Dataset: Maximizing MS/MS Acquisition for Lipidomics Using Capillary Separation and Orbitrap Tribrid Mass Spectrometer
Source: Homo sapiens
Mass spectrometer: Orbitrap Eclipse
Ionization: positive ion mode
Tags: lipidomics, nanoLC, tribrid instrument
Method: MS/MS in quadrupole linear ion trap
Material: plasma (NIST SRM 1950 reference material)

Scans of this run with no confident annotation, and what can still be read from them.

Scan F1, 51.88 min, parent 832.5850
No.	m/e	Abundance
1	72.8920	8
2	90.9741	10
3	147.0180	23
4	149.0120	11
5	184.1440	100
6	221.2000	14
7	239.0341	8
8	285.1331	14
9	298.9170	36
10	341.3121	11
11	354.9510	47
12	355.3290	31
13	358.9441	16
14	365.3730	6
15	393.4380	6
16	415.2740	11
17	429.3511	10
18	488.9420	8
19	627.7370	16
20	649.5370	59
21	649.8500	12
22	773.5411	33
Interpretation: Best ion formula, uncertain: C48H83NO8P+.

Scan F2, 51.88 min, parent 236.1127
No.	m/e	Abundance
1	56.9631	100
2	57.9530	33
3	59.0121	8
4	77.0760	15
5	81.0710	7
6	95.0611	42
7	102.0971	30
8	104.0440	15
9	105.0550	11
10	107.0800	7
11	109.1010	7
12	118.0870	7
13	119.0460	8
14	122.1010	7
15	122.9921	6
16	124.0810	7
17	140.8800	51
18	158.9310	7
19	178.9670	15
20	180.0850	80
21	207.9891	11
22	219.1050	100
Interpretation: No confident match or formula.

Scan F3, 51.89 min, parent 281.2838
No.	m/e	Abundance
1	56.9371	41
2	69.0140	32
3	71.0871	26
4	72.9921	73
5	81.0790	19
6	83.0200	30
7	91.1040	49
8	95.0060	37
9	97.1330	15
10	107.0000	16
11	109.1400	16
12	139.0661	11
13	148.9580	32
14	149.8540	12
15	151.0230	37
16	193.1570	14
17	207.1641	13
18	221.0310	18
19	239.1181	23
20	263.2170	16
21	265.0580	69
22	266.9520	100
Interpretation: Unassigned.

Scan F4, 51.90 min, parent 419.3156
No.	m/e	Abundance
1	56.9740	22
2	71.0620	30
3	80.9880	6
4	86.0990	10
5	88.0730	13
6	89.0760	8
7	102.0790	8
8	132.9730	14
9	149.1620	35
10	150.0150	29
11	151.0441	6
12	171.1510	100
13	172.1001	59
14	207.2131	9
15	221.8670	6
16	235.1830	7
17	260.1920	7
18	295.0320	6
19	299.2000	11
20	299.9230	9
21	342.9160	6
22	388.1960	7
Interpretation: Best ion formula, uncertain: C26H43O4+. This scan alone may not settle the call. Much of the strong signal is not assigned to this ion.

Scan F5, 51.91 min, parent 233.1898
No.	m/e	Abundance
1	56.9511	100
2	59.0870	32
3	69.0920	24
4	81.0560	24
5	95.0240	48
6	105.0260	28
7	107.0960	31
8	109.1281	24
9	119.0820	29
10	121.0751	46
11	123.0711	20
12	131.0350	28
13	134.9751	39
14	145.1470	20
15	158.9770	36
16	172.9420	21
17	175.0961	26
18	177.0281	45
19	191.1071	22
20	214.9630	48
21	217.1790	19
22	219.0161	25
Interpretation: No confident match or formula.

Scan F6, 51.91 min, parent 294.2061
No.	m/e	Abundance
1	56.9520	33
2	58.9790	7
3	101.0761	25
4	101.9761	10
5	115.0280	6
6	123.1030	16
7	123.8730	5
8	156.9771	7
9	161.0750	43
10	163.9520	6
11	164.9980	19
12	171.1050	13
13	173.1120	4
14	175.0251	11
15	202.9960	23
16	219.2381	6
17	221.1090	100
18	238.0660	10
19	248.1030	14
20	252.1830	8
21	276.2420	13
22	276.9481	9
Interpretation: Best ion formula, uncertain: C17H28NO3+. This scan alone may not settle the call. Much of the strong signal is not assigned to this ion.

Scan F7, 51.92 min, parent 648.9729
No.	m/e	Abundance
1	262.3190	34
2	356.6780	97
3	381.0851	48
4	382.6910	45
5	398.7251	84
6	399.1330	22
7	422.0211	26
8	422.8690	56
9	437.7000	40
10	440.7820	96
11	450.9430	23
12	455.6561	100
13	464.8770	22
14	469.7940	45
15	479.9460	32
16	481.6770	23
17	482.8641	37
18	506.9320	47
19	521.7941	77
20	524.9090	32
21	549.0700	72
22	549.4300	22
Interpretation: Likely inorganic or metal-containing ion. Estimated probability 0.65.

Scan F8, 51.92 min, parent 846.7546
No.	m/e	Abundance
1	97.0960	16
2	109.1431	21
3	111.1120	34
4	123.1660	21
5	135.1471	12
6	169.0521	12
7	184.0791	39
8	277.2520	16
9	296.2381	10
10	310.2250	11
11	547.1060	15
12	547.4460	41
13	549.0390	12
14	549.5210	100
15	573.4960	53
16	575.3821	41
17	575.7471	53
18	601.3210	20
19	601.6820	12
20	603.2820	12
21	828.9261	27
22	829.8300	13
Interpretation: Composition C53H100NO6+; not identified further. Much of the strong signal is not assigned to this ion.

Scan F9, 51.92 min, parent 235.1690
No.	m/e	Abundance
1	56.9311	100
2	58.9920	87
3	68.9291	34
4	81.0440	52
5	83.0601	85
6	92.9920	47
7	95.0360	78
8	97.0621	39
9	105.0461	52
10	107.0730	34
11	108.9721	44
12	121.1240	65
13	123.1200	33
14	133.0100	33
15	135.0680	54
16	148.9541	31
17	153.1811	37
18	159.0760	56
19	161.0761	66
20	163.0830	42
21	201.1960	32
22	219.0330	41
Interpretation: Unknown.

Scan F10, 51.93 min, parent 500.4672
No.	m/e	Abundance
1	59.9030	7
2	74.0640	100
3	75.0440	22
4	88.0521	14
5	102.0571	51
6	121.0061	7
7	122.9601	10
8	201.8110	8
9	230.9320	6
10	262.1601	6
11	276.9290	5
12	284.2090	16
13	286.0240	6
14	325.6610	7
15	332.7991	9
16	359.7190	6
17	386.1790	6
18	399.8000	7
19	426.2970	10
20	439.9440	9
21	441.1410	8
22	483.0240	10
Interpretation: Best ion formula, uncertain: C30H62NO4+. Much of the strong signal is not assigned to this ion.

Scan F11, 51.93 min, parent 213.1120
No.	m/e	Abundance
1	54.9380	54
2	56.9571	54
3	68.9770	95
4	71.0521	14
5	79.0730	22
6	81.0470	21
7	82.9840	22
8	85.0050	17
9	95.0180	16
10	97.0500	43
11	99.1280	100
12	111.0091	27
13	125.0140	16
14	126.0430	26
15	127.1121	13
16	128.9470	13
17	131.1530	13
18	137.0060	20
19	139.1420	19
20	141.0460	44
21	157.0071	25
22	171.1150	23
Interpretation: Neutral losses: C3H2O3 to 127.1121.

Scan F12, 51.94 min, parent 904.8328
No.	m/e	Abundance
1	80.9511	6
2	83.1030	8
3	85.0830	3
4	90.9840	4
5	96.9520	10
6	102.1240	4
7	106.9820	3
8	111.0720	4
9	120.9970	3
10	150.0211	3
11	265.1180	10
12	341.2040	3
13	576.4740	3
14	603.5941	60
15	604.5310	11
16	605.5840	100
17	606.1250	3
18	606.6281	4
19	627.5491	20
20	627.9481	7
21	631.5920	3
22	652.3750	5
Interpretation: Best ion formula, uncertain: C57H110NO6+. Class: Glycerolipids. Estimated probability 0.85.
Annotated peaks: 605.5840 C40H77O3+

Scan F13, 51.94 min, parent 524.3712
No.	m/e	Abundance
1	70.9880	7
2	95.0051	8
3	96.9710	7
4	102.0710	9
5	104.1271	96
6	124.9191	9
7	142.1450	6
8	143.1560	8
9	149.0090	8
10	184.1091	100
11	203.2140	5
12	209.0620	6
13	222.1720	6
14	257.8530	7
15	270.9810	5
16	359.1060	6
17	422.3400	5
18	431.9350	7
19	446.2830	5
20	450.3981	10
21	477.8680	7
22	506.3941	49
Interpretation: Best ion formula, uncertain: C26H55NO7P+.

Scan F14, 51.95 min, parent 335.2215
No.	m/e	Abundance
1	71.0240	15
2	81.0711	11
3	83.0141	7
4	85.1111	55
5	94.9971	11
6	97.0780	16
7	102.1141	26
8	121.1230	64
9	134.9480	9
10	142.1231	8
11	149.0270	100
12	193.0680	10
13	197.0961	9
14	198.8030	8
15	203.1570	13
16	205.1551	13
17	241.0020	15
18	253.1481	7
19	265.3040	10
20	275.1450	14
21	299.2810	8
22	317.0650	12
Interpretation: Best ion formula, uncertain: C20H31O4+.

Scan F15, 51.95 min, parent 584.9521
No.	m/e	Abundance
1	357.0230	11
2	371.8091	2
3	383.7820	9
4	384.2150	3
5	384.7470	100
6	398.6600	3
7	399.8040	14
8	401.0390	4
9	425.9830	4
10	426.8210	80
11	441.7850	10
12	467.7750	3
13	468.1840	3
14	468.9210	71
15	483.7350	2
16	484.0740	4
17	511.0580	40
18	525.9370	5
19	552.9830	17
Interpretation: Likely inorganic or metal-containing ion. Estimated probability 0.65.

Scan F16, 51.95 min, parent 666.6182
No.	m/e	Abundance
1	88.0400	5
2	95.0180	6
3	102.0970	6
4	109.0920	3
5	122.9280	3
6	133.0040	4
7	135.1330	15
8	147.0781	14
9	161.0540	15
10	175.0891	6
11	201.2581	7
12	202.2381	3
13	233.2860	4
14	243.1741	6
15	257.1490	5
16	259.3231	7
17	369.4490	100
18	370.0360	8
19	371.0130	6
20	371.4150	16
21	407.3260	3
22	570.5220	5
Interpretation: Best ion formula, uncertain: C45H80NO2+. This scan alone may not settle the call.

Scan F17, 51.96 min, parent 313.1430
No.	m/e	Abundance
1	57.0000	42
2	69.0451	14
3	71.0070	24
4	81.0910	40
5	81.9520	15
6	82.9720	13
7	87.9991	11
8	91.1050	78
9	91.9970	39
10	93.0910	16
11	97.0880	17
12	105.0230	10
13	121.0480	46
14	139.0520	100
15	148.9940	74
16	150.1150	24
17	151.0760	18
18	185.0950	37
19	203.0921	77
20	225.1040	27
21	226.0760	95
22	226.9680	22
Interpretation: No annotation.

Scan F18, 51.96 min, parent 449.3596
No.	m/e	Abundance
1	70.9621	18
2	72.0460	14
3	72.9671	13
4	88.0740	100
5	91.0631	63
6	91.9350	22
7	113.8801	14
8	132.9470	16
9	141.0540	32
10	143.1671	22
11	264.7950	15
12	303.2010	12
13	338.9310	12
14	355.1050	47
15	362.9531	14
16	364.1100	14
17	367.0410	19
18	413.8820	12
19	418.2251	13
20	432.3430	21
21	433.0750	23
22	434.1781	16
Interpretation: Best ion formula, uncertain: C26H50NaO4+. This ion alone may not settle the call. Much of the strong signal is not assigned to this ion.

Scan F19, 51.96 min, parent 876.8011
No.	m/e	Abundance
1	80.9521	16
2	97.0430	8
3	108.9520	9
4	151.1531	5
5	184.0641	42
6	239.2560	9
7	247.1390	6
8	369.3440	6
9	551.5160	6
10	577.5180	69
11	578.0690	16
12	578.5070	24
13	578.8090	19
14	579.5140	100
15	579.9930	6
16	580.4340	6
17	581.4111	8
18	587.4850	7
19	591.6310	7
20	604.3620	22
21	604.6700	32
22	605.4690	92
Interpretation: Best ion formula, uncertain: C55H106NO6+. Much of the strong signal is not assigned to this ion.

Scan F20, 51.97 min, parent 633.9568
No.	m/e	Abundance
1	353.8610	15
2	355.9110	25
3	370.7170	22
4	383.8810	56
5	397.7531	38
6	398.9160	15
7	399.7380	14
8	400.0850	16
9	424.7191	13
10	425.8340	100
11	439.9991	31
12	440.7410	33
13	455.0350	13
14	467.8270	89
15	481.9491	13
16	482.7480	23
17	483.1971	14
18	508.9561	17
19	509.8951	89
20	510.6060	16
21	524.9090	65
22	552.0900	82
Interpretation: Likely inorganic or metal-containing ion. Estimated probability 0.65.

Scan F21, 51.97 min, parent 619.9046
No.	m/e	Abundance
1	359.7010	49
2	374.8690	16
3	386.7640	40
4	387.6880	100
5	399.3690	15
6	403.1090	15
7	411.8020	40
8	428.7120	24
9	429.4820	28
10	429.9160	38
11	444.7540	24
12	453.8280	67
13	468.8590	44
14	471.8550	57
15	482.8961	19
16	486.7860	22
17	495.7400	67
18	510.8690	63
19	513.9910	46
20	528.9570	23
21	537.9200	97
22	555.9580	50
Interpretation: Likely inorganic or metal-containing ion. Estimated probability 0.65.

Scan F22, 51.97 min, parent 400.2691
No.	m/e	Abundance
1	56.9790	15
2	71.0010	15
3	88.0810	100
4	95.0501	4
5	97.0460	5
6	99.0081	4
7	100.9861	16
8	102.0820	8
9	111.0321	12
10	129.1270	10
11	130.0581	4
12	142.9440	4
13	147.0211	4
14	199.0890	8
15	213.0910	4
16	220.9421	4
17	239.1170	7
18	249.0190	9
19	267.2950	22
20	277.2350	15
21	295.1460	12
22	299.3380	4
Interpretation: Best ion formula, uncertain: C21H38NO6+. Much of the strong signal is not assigned to this ion.
